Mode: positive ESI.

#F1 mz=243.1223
- s, >30%: 113.0596 [C6H9O2+]	243.1226 [precursor]
- m, 5-30%: 81.0700 [C6H9+]	109.0647 [C7H9O+]	169.0413	181.0857 [C10H13O3+ loss of C2H6O2]
- w, <5%: 127.0753	153.0908 [C9H13O2+ loss of C3H6O3]	169.0857 [C9H13O3+ loss of C3H6O2]	199.0963
Assignment: Best ion formula, uncertain: C12H19O5+. Observed at 2.3 min.

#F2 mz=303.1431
- s, >30%: 89.0597 [C4H9O2+]	133.0858 [C6H13O3+]
- m, 5-30%: 87.0441 [C4H7O2+]	111.0440 [C6H7O2+]	113.0596 [C6H9O2+]	125.0597 [C7H9O2+]	171.0651 [C8H11O4+]	197.0806 [C10H13O4+]	243.1224 [C12H19O5+ loss of C2H4O2]	303.1425 [precursor]
- w, <5%: 107.0701	137.0594 [C8H9O2+]	169.0857 [C9H13O3+]	275.0807
Assignment: Best ion formula, uncertain: C14H23O7+. Observed at 2.4 min.

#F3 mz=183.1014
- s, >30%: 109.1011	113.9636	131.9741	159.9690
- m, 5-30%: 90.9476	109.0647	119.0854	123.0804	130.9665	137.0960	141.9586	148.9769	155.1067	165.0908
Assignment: The ion is C10H15O3+. This scan alone may not settle the call. Much of the strong signal is not assigned to this ion. Observed at 2.4 min.

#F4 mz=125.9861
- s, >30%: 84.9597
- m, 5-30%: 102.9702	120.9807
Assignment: Probably not a sample metabolite as such: calcium adduct ion, CaC3H4NO2+. Observed at 2.4 min.

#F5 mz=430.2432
- s, >30%: 216.1229 [C10H18NO4+]	430.2430 [precursor]
- m, 5-30%: 81.0699 [C6H9+]	84.0808 [C5H10N+ tetrahydropyridinium (piperidine type)]	99.0439 [C5H7O2+]	102.0912 [C5H12NO+]	115.0388 [C5H7O3+ (*C(=O)CCC(=O)OC)]	123.1166 [C9H15+]	159.0650 [C7H11O4+ (*CCOC(=O)CCC(=O)OC)]
- w, <5%: 176.0915 [C7H14NO4+]	242.1383 [C12H20NO4+]
Assignment: [M+H]+ of C21H35NO8, probably COC(=O)CCC(=O)OCCN1C(C)(C)CC(OC(=O)CCC(=O)OC)CC1(C)C. Likely class: Carboxylic acids and derivatives. Observed at 2.4 min.
Candidates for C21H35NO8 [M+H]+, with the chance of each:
- 78% COC(=O)CCC(=O)OCCN1C(C)(C)CC(OC(=O)CCC(=O)OC)CC1(C)C
- 22% something else

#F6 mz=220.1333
- s, >30%: 220.1327 [precursor]
- m, 5-30%: 113.0596 [C6H9O2+]	114.0630	118.0650 [C8H8N+]	132.0810 [C9H10N+ loss of C4H8O2]	174.1275 [C12H16N+ loss of CH2O2]	202.1224 [C13H16NO+ loss of H2O]
- w, <5%: 108.0800 [C7H10N+]	131.0488 [C9H7O+ loss of C4H11NO]	144.0803 [C10H10N+ loss of C3H8O2]	146.0958 [C10H12N+ loss of C3H6O2]	174.0912 [C11H12NO+ loss of C2H6O]	175.1235	202.0852
Assignment: Ion C13H18NO2+, likely [M+H]+ of C13H17NO2; structure open. Observed at 2.4 min.
Candidates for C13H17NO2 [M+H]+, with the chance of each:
- 10% 2-ethyl-4-(2-methylanilino)but-2-enoic acid, CCC(=CCNc1ccccc1C)C(=O)O
- 4% 1-(4-methylanilino)cyclopentane-1-carboxylic acid, Cc1ccc(NC2(C(=O)O)CCCC2)cc1
- 86% something else

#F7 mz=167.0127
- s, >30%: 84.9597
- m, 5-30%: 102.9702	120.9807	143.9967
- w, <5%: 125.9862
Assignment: Likely inorganic or metal-containing ion. Observed at 2.4 min.

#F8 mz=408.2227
- s, >30%: 239.1276	267.1223	329.1589 [C16H25O7+ loss of C2H9NO2]
- m, 5-30%: 86.0965	120.0807	121.1011 [C9H13+]	149.0960 [C10H13O+]	177.0907 [C11H13O2+]	195.1008 [C11H15O3+]	211.1327 [C12H19O3+]	221.1172 [C13H17O3+]	283.1524 [C15H23O5+]	311.1485 [C16H23O6+ loss of C2H11NO3]	373.1856 [C18H29O8+ loss of H2O + NH3]
Assignment: Tentatively C=C(CC(C)(CC(C)(C)C(=O)OCCO)C(=O)OCCO)C(=O)OCCO or a related isomer (C18H30O9, [M+NH4]+). Observed at 2.5 min.

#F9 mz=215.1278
- s, >30%: 97.1011 [C7H13+]	143.1066 [C8H15O2+ loss of C3H4O2]	215.1279 [precursor]
- m, 5-30%: 83.0857 [C6H11+]	95.0854 [C7H11+]	125.0961 [C8H13O+ loss of C3H6O3]	141.0910 [C8H13O2+ loss of C3H6O2]	174.0915	187.1330 [C10H19O3+ loss of CO]
- w, <5%: 81.0701	107.0855 [C8H11+]	109.0641	113.0959 [C7H13O+]	123.0804 [C8H11O+ loss of C3H8O3]
Assignment: Ion C11H19O4+, likely [M+H]+ of C11H18O4; structure open. Observed at 2.5 min.

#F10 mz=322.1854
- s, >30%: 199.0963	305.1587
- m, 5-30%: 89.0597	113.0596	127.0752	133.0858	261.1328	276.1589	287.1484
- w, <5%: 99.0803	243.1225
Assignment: Ion C14H28NO7+, likely [M+NH4]+ of C14H24O7; structure open. Much of the strong signal is not assigned to this ion. Observed at 2.5 min.

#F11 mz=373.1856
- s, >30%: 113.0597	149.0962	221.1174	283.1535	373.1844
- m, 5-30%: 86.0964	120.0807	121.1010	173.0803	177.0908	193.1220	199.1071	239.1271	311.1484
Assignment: Mass differences fit C6H12O6 to 193.1220. Fragments with one fitting formula: 149.0962 C10H13O+, 121.1010 C9H13+, 120.0807 C8H10N+, 113.0597 C6H9O2+, 86.0964 C5H12N+. Possible markers: 120.0807 (phenylalanine immonium), 86.0964 (leucine or isoleucine immonium). No confident formula. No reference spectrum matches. Observed at 2.5 min.

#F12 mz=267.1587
- s, >30%: 89.0597	133.0858	135.0802 [C9H11O+]	202.1224	234.1483	236.1277	267.1570 [precursor]
- m, 5-30%: 83.0493 [C5H7O+]	95.0490 [C6H7O+]	107.0488 [C7H7O+]	133.0646 [C9H9O+]	149.0963 [C10H13O+]	161.0961 [C11H13O+]	216.1382
Assignment: Ion C15H23O4+, likely [M+H]+ of C15H22O4; structure open. Observed at 2.6 min.

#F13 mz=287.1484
- s, >30%: 113.0596 [C6H9O2+]	181.0857 [C10H13O3+]	199.0962 [C10H15O4+ loss of C4H8O2]	287.1482 [precursor]
- m, 5-30%: 81.0700 [C6H9+]	87.0440 [C4H7O2+]	89.0597 [C4H9O2+]	109.0647 [C7H9O+]	127.0752 [C7H11O2+]	133.0857 [C6H13O3+]	153.0909 [C9H13O2+]	156.0113	243.1229 [C12H19O5+ loss of C2H4O]
- w, <5%: 137.0596 [C8H9O2+]
Assignment: Best ion formula, uncertain: C14H23O6+. This scan alone may not settle the call. Observed at 2.6 min.

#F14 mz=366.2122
- s, >30%: 81.0700 [C6H9+]	95.0854 [C7H11+]	123.0803 [C8H11O+]	127.0752 [C7H11O2+]	151.0752 [C9H11O2+]	152.1068 [C9H14NO+]	169.0857 [C9H13O3+]	171.1014 [C9H15O3+]	199.0962 [C10H15O4+]	243.1223
- m, 5-30%: 134.0963	215.0913	287.1481 [C14H23O6+ loss of C2H9NO2]	331.1744 [C16H27O7+ loss of H2O + NH3]
Assignment: Best ion formula, uncertain: C16H32NO8+. Observed at 2.6 min.

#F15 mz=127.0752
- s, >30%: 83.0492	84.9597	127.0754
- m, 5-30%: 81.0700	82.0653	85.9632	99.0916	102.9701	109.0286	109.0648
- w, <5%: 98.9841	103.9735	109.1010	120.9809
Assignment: The ion is C7H11O2+. Observed at 2.6 min.

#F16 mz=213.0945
- s, >30%: 95.0854 [C7H11+]	123.0802 [C8H11O+ loss of C3H6OS]	151.0752 [C9H11O2+ loss of C2H6S]
- m, 5-30%: 109.0647 [C7H9O+]	157.0494	167.1065 [C10H15O2+ loss of CH2S]	169.0857	195.1013
- w, <5%: 213.0941 [precursor]
Assignment: Ion C11H17O2S+, likely [M+H]+ of C11H16O2S; structure open. Observed at 2.7 min.

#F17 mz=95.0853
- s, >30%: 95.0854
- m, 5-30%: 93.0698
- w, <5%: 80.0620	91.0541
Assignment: The ion is C7H11+. Observed at 2.7 min.

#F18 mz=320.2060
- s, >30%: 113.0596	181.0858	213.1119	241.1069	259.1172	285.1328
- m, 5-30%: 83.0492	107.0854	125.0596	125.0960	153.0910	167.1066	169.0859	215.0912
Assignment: Best ion formula, uncertain: C15H30NO6+. This ion alone may not settle the call. Much of the strong signal is not assigned to this ion. Observed at 2.7 min.

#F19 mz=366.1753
- s, >30%: 113.0596 [C6H9O2+]
- m, 5-30%: 81.0700 [C6H9+]	95.0854 [C7H11+]	120.0807 [C8H10N+]	123.0804 [C8H11O+]	134.0963 [C9H12N+]	152.1069 [C9H14NO+]	190.1224 [C12H16NO+]	348.1804
- w, <5%: 151.0754	151.0988	169.0858 [C9H13O3+]	175.0599	188.1069
Assignment: Best ion formula, uncertain: C15H28NO9+. This ion alone may not settle the call. Observed at 2.7 min.

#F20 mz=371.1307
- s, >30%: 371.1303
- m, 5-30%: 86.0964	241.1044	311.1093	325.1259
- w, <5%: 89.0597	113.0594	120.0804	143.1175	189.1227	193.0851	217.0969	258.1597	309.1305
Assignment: Mass differences fit CH2O2 to 325.1259, C2H4O2 to 311.1093. Fragments with one fitting formula: 113.0594 C6H9O2+, 86.0964 C5H12N+. Possible markers: 86.0964 (leucine or isoleucine immonium). No confident formula. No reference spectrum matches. Observed at 2.7 min.

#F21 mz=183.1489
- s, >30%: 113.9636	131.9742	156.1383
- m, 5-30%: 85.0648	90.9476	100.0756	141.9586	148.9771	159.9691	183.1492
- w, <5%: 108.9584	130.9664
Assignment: The ion is C10H19N2O+. This scan alone may not settle the call. Much of the strong signal is not assigned to this ion. Observed at 2.7 min.

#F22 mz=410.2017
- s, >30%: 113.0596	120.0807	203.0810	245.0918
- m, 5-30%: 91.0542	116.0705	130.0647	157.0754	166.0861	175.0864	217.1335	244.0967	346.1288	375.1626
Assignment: Fragments with one fitting formula: 157.0754 C10H9N2+, 130.0647 C9H8N+, 120.0807 C8H10N+, 116.0705 C5H10NO2+, 113.0596 C6H9O2+, 91.0542 C7H7+. Possible markers: 120.0807 (phenylalanine immonium). No confident formula. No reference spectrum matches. Observed at 2.8 min.

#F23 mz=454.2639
- s, >30%: 287.1482
- m, 5-30%: 89.0596 [C4H9O2+]	109.0647 [C7H9O+]	113.0595 [C6H9O2+]	127.0752 [C7H11O2+]	133.0857 [C6H13O3+]	153.0909 [C9H13O2+]	181.0857 [C10H13O3+]	199.0962 [C10H15O4+]	243.1224 [C12H19O5+]	331.1745
- w, <5%: 81.0699
Assignment: Ion C20H40NO10+, likely [M+NH4]+ of C20H36O10; structure open. Observed at 2.8 min.

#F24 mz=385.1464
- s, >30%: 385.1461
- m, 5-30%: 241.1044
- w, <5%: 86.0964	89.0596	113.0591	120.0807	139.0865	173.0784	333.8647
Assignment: Fragments with one fitting formula: 120.0807 C8H10N+, 86.0964 C5H12N+. Possible markers: 120.0807 (phenylalanine immonium), 86.0964 (leucine or isoleucine immonium). No confident formula. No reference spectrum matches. Observed at 2.8 min.

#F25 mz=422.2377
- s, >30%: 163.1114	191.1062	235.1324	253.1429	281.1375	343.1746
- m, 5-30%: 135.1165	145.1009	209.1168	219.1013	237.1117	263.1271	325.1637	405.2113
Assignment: Ion C19H36NO9+, likely [M+NH4]+ of C19H32O9; structure open. Much of the strong signal is not assigned to this ion. Observed at 2.8 min.

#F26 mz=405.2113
- s, >30%: 163.1115 [C11H15O+]	191.1063 [C12H15O2+]	253.1429 [C14H21O4+]	281.1375
- m, 5-30%: 121.0646 [C8H9O+]	121.1009 [C9H13+]	135.1165 [C10H15+]	209.1169 [C12H17O3+]	219.1013 [C13H15O3+]	235.1325	237.1117	263.1272	325.1638 [C17H25O6+ loss of C2H8O3]	343.1747 [C17H27O7+ loss of C2H6O2]
Assignment: Ion C19H33O9+, likely [M+H]+ of C19H32O9; structure open. Observed at 2.8 min.

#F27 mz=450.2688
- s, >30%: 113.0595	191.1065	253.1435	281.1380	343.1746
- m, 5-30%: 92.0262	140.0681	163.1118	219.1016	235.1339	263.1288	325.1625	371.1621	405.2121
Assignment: Mass differences fit C2H7N to 405.2121. Fragments with one fitting formula: 163.1118 C11H15O+, 113.0595 C6H9O2+. No confident formula. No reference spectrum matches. Observed at 2.8 min.

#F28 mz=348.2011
- s, >30%: 113.0596 [C6H9O2+]	181.0858 [C10H13O3+]	225.1120
- m, 5-30%: 89.0597 [C4H9O2+]	109.1011 [C8H13+]	111.0803 [C7H11O+]	133.0858 [C6H13O3+]	151.0963 [C6H15O4+]	153.0909 [C9H13O2+]	181.1217 [C11H17O2+]	331.1744 [C16H27O7+ loss of NH3]
- w, <5%: 198.0910	313.1642 [C16H25O6+ loss of H2O + NH3]
Assignment: Ion C16H30NO7+, likely [M+NH4]+ of C16H26O7; structure open. Observed at 2.8 min.
Candidates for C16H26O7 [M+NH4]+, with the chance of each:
- 9% CC12CCC(C(=O)OCCOCCOCCO)(OC1=O)C2(C)C (in silico)
- 4% Tetraethylene glycol dimethacrylate, C=C(C)C(=O)OCCOCCOCCOCCOC(=O)C(=C)C
- 87% something else

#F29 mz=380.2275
- s, >30%: 89.0597 [C4H9O2+]	95.0854 [C7H11+]	123.0803 [C8H11O+]	133.0858 [C6H13O3+]	151.0753 [C9H11O2+]	213.1120
- m, 5-30%: 109.0647 [C7H9O+]	167.1066 [C10H15O2+]	169.0858 [C9H13O3+]	185.1171 [C10H17O3+]	195.1014 [C11H15O3+]	257.1381	301.1641 [C15H25O6+ loss of C2H9NO2]	319.1747 [C15H27O7+ loss of C2H7NO]
Assignment: Ion C17H34NO8+, likely [M+NH4]+ of C17H30O8; structure open. Observed at 2.9 min.

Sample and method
Organism: Homo sapiens
MS platform: Q Exactive
Sample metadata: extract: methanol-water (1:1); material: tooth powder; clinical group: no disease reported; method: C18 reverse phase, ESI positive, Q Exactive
Data set: phase2 1000 teeth
